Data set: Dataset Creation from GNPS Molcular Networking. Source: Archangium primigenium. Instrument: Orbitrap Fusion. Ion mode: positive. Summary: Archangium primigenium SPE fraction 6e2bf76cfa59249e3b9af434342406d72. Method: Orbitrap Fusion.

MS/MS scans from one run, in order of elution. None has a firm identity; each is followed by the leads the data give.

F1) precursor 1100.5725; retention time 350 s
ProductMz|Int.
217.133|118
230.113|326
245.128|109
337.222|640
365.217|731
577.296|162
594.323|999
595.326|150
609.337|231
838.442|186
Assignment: The ion is C55H78N11O13+. Class: Carboxylic acids and derivatives. Confidence 0.98.
Peaks: 217.133 C13H17N2O+; 230.113 C9H16N3O4+; 245.128 C14H17N2O2+; 337.222 C17H29N4O3+; 365.217 C18H29N4O4+

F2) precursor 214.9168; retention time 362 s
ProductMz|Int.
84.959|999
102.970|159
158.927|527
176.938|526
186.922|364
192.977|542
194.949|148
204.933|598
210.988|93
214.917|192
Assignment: Reads as inorganic or metal-containing ion. Confidence 0.80.

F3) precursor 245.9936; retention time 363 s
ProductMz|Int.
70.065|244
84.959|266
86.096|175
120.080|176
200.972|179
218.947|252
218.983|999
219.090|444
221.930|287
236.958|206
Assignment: Precursor loses HCN to 218.983, CH3NO to 200.972. No formula scored well. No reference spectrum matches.

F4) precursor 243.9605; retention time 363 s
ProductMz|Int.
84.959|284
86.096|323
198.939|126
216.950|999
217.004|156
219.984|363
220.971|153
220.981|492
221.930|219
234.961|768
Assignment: Reads as inorganic or metal-containing ion. Confidence 0.80.

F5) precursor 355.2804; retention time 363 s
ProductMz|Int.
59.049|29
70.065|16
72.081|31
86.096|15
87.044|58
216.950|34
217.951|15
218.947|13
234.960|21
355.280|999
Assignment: Small ions: 87.044 C4H7O2+, 86.096 C5H12N+, 72.081 C4H10N+, 70.065 C4H8N+, 59.049 C3H7O+. Commonly read as 86.096 (leucine or isoleucine immonium), 70.065 (proline immonium), though other structures fit. No formula scored well. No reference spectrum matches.

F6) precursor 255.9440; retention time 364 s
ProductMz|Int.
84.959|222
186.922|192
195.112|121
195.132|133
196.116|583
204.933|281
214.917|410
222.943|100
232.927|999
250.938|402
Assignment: Reads as inorganic or metal-containing ion. Confidence 0.80.

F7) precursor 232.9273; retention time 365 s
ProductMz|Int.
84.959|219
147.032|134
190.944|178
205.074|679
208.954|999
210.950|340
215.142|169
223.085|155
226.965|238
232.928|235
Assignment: No formula scored well. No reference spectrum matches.

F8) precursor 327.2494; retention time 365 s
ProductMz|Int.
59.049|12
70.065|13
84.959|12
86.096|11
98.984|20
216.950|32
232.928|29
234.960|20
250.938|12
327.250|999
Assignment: Small ions: 86.096 C5H12N+, 70.065 C4H8N+, 59.049 C3H7O+. Commonly read as 86.096 (leucine or isoleucine immonium), 70.065 (proline immonium), though other structures fit. No formula scored well. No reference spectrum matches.
